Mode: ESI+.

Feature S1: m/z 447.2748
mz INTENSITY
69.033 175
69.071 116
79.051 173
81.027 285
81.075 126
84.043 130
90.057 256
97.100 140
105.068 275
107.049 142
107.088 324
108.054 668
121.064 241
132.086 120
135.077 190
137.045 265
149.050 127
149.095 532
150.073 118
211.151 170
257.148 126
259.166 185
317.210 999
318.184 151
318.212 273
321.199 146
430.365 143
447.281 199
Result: Low-mass fragments fit 97.100 C7H13+, 69.071 C5H9+. RT = 3.1 min

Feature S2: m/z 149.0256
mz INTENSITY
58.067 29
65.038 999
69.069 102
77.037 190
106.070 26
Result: Tentative formulas, best first: C5H9O3S+, score 0.30. Losses from the precursor: SO3 to 69.069. Low-mass fragments fit 69.069 C5H9+. RT = 4.6 min

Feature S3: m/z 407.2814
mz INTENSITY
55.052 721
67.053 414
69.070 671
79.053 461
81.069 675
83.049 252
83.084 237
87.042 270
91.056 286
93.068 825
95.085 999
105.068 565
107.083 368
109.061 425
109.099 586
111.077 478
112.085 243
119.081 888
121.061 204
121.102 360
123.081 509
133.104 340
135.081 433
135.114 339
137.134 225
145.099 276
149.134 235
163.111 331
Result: Ion formula probably C24H39O5+. Some main peaks are unassigned, so the spectrum may be mixed. RT = 3.5 min

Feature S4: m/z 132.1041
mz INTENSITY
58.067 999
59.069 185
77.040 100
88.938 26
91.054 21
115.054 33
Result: Low-mass fragments fit 58.067 C3H8N+. RT = 4.5 min

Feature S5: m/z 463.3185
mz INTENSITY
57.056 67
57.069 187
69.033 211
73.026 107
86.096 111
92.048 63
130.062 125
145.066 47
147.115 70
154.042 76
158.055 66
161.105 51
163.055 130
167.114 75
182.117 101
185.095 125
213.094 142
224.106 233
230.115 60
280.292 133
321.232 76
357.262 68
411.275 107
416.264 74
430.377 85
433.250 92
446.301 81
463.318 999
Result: Low-mass fragments fit 86.096 C5H12N+, 57.069 C4H9+. Commonly read as 86.096 (leucine or isoleucine immonium), though other structures fit. RT = 3.9 min

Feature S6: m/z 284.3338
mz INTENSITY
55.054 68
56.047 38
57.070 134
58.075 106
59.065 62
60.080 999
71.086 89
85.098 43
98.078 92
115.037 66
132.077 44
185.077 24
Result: Low-mass fragments fit 71.086 C5H11+, 60.080 C3H10N+, 57.070 C4H9+, 55.054 C4H7+. RT = 3.7 min

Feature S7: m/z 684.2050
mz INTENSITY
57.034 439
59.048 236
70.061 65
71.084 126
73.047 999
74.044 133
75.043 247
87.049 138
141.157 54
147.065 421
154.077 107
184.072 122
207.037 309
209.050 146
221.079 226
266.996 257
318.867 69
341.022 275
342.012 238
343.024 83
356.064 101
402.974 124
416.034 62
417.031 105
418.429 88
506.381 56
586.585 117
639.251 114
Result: Reads as siloxane background ion. A better scan would help confirm this. RT = 5.5 min

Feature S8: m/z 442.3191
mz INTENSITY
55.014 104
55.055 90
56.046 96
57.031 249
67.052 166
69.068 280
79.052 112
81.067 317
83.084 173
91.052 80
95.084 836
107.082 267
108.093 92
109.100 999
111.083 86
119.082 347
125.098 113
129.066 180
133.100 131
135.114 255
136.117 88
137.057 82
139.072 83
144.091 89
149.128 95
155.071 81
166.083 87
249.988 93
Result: Ion formula probably C24H44NO6+. A better scan would help confirm this. Some main peaks are unassigned, so the spectrum may be mixed. RT = 3.1 min

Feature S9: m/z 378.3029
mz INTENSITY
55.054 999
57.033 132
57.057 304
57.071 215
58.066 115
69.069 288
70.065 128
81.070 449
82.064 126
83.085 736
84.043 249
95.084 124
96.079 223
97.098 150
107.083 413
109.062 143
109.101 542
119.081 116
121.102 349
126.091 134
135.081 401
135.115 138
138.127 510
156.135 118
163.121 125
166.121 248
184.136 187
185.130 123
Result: Tentative formulas, best first: C20H44NO3S+, score 0.15. Low-mass fragments fit 121.102 C9H13+, 109.101 C8H13+, 83.085 C6H11+, 81.070 C6H9+, 70.065 C4H8N+, 69.069 C5H9+, 58.066 C3H8N+, 57.071 C4H9+, 57.033 C3H5O+, 55.054 C4H7+. RT = 3.9 min

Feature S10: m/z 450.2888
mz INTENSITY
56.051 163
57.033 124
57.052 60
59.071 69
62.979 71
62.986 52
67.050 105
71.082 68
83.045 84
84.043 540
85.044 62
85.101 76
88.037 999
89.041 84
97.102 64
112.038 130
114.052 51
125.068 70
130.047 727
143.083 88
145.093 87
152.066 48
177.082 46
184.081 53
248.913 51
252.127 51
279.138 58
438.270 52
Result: Low-mass fragments fit 97.102 C7H13+, 85.101 C6H13+, 57.033 C3H5O+. RT = 3.2 min

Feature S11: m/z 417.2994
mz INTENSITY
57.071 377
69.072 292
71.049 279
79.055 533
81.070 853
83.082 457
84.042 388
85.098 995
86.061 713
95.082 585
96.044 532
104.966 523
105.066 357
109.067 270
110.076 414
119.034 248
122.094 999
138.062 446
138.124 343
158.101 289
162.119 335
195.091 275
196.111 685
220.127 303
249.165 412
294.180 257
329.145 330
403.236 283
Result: Low-mass fragments fit 86.061 C4H8NO+, 81.070 C6H9+, 79.055 C6H7+, 57.071 C4H9+. RT = 3.7 min

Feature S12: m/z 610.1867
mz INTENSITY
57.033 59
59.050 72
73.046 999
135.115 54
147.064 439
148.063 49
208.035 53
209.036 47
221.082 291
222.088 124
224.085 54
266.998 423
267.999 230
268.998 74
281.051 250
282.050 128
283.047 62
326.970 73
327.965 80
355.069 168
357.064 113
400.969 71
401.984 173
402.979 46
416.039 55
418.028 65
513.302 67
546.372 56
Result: Low-mass fragments fit 59.050 C3H7O+, 57.033 C3H5O+. RT = 5.3 min

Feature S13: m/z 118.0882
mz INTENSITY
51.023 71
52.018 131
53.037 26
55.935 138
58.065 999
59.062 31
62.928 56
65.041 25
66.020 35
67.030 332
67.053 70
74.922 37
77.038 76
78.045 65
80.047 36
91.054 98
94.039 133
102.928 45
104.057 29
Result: Low-mass fragments fit 58.065 C3H8N+. RT = 3.8 min

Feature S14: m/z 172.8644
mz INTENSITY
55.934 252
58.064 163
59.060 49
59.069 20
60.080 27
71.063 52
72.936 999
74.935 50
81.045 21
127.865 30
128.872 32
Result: Reads as inorganic or metal-containing ion. RT = 6.1 min

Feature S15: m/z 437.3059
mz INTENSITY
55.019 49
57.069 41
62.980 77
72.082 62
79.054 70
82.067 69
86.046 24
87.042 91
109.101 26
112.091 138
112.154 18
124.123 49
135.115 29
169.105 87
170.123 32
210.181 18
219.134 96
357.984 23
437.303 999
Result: Low-mass fragments fit 82.067 C5H8N+, 57.069 C4H9+, 55.019 C3H3O+. RT = 3.8 min

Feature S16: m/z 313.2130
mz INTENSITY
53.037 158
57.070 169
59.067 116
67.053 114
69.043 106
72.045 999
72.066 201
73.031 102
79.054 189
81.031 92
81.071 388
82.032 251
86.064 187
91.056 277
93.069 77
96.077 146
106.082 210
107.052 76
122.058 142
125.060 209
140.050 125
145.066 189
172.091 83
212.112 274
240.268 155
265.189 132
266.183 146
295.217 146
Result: Low-mass fragments fit 81.071 C6H9+, 72.045 C3H6NO+, 69.043 C3H5N2+, 57.070 C4H9+. RT = 4.3 min

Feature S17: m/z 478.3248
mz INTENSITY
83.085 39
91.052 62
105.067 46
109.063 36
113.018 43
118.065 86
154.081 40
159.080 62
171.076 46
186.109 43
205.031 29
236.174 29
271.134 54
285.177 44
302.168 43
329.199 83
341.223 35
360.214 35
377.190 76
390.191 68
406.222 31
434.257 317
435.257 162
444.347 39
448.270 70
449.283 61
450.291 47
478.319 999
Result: Ion formula probably C33H40N3+. A better scan would help confirm this. RT = 4.0 min.
Fragment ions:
478.319 = precursor
450.291 = C31H36N3+ (C2H4 lost)
448.270 = C31H34N3+ (C2H6 lost)
434.257 = C30H32N3+ (C3H8 lost)
341.223 = C26H29+
329.199 = C23H25N2+
118.065 = C8H8N+
83.085 = C6H11+
Possible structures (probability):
0.31 CCN=C1C=CC(=C(c2ccc(N(CC)CC)cc2)c2ccc(N(CC)CC)cc2)c2ccccc21 as [M+H]+
0.12 cascade blue, CCNc1cc(C(=C2C=CC(=[N+](CC)CC)C=C2)c2ccc(N(CC)CC)cc2)cc2ccccc12 as [M]+
0.57 something else

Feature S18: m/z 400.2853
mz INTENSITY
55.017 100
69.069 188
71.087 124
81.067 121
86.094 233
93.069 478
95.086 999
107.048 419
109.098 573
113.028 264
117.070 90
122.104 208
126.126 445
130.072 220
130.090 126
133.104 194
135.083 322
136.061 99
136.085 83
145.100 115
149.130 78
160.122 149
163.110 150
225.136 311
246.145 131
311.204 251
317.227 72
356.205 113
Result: Low-mass fragments fit 117.070 C9H9+, 95.086 C7H11+, 69.069 C5H9+, 55.017 C3H3O+. RT = 3.9 min

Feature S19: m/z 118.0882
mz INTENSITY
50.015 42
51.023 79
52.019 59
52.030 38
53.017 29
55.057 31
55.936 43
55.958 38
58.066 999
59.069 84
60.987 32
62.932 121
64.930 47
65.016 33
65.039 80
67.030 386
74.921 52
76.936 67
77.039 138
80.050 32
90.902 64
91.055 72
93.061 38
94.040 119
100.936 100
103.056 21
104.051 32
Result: Low-mass fragments fit 58.066 C3H8N+. RT = 3.2 min

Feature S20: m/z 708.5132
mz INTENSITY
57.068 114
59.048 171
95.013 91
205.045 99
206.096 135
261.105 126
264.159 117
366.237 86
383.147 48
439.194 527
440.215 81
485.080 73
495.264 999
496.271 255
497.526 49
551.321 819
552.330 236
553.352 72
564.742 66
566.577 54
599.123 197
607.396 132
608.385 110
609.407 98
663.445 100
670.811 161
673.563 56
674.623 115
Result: Low-mass fragments fit 95.013 C5H3O2+, 57.068 C4H9+. RT = 5.3 min

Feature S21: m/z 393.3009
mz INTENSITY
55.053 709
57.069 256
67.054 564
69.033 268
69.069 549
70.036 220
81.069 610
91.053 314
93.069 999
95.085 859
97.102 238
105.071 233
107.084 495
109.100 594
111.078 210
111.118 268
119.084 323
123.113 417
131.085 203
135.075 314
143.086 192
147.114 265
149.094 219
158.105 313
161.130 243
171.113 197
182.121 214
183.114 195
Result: Low-mass fragments fit 143.086 C11H11+, 131.085 C10H11+, 97.102 C7H13+, 69.069 C5H9+, 57.069 C4H9+, 55.053 C4H7+. RT = 3.2 min

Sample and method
Study organism: Marine sponges, algae and tunicates
Study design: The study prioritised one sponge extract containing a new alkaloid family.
Extract: n-BuOH partition of EtOH extract
Method: UPLC-QTOF MS/MS, Agilent 6545
Material: marine sponge n-BuOH extract
Title: Marine Specimens Lab
MassIVE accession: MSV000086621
